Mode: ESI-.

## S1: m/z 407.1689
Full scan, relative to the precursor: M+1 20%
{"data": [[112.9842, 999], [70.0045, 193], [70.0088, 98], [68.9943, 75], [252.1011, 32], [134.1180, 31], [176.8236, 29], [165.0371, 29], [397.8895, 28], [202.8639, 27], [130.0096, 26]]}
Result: Composition C19H26F3O6-; not identified further. Another ion of the same compound would help confirm this. RT 1647 s. CE 21.5.

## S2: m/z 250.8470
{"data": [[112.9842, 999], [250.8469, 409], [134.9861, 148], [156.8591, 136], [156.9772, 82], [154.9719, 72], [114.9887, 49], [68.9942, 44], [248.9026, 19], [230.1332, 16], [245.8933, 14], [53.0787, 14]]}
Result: Likely inorganic or metal-containing ion. (p = 0.80) The spectrum may be mixed. RT 1647 s. CE 21.5.

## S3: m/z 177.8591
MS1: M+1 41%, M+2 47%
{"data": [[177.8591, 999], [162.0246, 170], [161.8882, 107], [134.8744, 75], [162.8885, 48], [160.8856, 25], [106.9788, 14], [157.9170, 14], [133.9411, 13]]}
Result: Likely inorganic or metal-containing ion. (p = 0.80). RT 1648 s. CE 21.5.

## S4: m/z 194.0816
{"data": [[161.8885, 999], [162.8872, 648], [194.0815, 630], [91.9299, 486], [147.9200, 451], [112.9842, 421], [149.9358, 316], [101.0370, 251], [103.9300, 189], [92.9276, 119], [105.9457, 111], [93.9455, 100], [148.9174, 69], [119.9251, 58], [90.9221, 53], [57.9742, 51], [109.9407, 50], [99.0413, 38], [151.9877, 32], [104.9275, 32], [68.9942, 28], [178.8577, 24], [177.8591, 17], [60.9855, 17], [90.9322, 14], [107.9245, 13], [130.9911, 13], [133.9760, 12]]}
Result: Likely inorganic or metal-containing ion. (p = 0.80) The spectrum may be mixed. RT 1647 s. CE 21.5.

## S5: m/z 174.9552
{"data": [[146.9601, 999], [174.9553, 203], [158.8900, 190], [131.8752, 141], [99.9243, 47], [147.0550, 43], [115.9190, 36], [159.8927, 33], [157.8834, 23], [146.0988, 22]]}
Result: Likely inorganic or metal-containing ion. (p = 0.80) The spectrum may be mixed. RT 1647 s. CE 21.5.

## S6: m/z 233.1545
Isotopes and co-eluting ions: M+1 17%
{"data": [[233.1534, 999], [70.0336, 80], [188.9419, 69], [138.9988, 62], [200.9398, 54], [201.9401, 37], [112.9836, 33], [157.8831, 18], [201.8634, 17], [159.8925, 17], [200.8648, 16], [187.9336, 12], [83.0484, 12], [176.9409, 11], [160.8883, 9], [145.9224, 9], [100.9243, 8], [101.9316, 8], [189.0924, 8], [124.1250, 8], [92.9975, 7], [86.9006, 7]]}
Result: Likely inorganic or metal-containing ion. A better scan would help confirm this. (p = 0.78). RT 1646 s. CE 21.5.

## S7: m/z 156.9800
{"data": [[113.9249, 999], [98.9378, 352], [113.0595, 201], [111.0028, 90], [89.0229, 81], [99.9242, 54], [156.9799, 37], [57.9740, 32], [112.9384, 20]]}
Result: Likely inorganic or metal-containing ion. (p = 0.80) The spectrum may be mixed. RT 1646 s. CE 21.5.

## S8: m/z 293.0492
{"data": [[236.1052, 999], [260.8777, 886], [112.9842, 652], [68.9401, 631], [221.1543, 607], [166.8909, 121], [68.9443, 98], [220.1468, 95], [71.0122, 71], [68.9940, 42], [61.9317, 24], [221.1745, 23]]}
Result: Likely inorganic or metal-containing ion. (p = 0.80) The spectrum may be mixed. RT 1647 s. CE 21.5.

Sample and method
Species: Solanum lycopersicum
MS platform: Thermo Q Exactive Plus Orbitrap
Preparation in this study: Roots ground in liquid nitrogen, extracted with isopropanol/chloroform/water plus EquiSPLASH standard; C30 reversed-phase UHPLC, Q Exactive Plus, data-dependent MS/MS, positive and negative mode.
Run details: extract: isopropanol/chloroform/methanol lipid extraction; treatment: control (no waterlogging); method: C30 reversed phase, negative mode; strain: Moneymaker; material: roots
Study: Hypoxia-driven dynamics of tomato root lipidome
